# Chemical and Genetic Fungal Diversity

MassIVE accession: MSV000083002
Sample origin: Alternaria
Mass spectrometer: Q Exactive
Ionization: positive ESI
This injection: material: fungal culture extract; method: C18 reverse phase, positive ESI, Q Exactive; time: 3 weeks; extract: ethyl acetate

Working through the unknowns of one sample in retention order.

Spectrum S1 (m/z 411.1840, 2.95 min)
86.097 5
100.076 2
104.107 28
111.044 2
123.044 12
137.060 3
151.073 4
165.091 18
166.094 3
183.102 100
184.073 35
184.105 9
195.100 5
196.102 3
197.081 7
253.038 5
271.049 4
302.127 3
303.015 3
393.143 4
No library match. No formula scored well. Small ions: 123.044 C7H7O2+, 104.107 C5H14NO+, 86.097 C5H12N+. Often a marker: 104.107 (choline); isomers are possible.

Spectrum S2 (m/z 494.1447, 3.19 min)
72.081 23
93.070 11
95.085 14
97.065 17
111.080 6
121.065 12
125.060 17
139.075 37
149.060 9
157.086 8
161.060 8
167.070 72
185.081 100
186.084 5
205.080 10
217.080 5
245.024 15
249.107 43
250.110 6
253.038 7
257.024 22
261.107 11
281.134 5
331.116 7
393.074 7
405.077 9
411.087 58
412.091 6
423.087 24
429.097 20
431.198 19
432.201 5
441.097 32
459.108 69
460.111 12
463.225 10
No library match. Formula candidates: C23H25FNO10+ (score 0.32, explains 93%). Mass differences fit H2O + NH3 to 459.108. Small ions: 167.070 C9H11O3+, 139.075 C8H11O2+, 125.060 C7H9O2+, 121.065 C8H9O+, 97.065 C6H9O+, 95.085 C7H11+, 93.070 C7H9+, 72.081 C4H10N+.

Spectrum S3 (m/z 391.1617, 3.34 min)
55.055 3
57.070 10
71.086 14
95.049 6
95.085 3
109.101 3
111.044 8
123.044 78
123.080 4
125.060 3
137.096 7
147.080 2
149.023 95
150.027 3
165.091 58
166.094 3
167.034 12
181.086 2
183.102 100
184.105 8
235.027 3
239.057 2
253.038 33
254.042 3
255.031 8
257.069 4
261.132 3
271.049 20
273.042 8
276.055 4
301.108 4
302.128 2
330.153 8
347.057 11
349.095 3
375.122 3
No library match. No formula scored well. Small ions: 165.091 C10H13O2+, 137.096 C9H13O+, 123.044 C7H7O2+, 111.044 C6H7O2+, 95.049 C6H7O+, 71.086 C5H11+, 57.070 C4H9+.
